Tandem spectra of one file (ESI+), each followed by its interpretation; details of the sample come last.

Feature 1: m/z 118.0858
53.9381 | 0.21; 54.9348 | 0.03; 55.9338 | 0.23; 58.0643 | 1.00 "C3H8N+ (loss of C2H4O2)"
Interpretation: Best ion formula, uncertain: C5H12NO2+. tR 0.1 min.

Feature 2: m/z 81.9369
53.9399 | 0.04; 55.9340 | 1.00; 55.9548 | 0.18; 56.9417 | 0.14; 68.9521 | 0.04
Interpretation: Likely inorganic or metal-containing ion. tR 0.2 min.

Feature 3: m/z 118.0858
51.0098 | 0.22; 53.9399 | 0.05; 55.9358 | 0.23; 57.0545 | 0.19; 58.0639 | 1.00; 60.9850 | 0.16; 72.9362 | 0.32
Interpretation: Composition C5H12NO2+; not identified further. tR 0.2 min.

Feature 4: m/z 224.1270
51.0227 | 1.00 "C4H3+ (loss of C8H15NO3)"; 65.0408 | 0.06; 77.0382 | 0.44 "C6H5+ (loss of C6H13NO3)"; 78.0427 | 0.09; 79.0534 | 0.11 "C6H7+ (loss of C6H11NO3)"; 91.0521 | 0.22; 92.0560 | 0.10; 96.0799 | 0.06 "C6H10N+ (loss of C6H8O3)"; 117.0680 | 0.13 "C9H9+ (loss of C3H9NO3)"
Interpretation: Composition C12H18NO3+; not identified further. This scan alone may not settle the call. tR 0.3 min.

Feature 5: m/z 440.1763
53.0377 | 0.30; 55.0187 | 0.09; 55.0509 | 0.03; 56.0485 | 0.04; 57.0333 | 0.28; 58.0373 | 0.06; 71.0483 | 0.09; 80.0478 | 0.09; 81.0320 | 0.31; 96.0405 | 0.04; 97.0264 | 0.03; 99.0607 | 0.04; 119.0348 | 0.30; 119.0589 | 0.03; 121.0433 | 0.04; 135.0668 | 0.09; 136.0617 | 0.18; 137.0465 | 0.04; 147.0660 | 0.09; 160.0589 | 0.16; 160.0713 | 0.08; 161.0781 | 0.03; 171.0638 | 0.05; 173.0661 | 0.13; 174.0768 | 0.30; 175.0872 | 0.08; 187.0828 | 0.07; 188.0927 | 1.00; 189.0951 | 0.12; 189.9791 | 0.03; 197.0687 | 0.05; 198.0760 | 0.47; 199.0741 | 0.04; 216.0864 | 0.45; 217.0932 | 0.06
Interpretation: By mass alone: 57.0333 C3H5O+, 55.0187 C3H3O+. tR 0.5 min.

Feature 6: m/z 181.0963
50.0146 | 0.25; 51.0145 | 0.06; 53.0008 | 0.14 "C3HO+ (loss of C6H12N2O)"; 62.0126 | 0.05; 68.0513 | 0.11; 70.0654 | 1.00 "C4H8N+ (loss of C5H5NO2)"; 71.0681 | 0.17; 77.0361 | 0.27; 79.0273 | 0.18 "C4H3N2+ (loss of C5H10O2)"; 81.0527 | 0.06; 82.0459 | 0.09; 89.0386 | 0.10 "C7H5+ (loss of C2H8N2O2)"; 91.0499 | 0.06 "C2H7N2O2+ (loss of C7H6)"; 136.9072 | 0.06
Interpretation: Best ion formula, uncertain: C9H13N2O2+. tR 0.6 min.

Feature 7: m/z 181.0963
52.0286 | 0.37; 53.0396 | 0.15 "C4H5+ (loss of C5H8N2O2)"; 55.0515 | 0.15; 65.0371 | 0.25 "C5H5+ (loss of C4H8N2O2)"; 70.0652 | 1.00 "C4H8N+ (loss of C5H5NO2)"; 71.0701 | 0.12; 72.9350 | 0.12; 80.0473 | 0.07; 81.0411 | 0.08; 89.0375 | 0.12 "C7H5+ (loss of C2H8N2O2)"
Interpretation: Best ion formula, uncertain: C9H13N2O2+. tR 0.6 min.

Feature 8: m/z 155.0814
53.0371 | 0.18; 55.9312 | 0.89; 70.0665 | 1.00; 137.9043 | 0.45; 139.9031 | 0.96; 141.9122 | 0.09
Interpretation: C7H11N2O2+; most likely C7H10N2O2 as [M+H]+. No structure assigned. Some main peaks are unassigned, so the spectrum may be mixed. tR 0.6 min.

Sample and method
Organism: Antarctic bacteria
Acquired on: Agilent QTOF
Preparation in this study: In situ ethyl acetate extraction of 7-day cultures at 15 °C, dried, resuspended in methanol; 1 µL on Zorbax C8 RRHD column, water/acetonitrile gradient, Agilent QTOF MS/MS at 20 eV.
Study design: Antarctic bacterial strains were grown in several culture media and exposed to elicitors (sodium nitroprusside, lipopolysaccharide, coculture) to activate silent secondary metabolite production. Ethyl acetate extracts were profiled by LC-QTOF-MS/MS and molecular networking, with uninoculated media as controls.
Medium: CGA
Dataset: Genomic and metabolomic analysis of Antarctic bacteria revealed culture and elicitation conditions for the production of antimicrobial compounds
Keywords: Metabolome, Antarctic, Bacteria
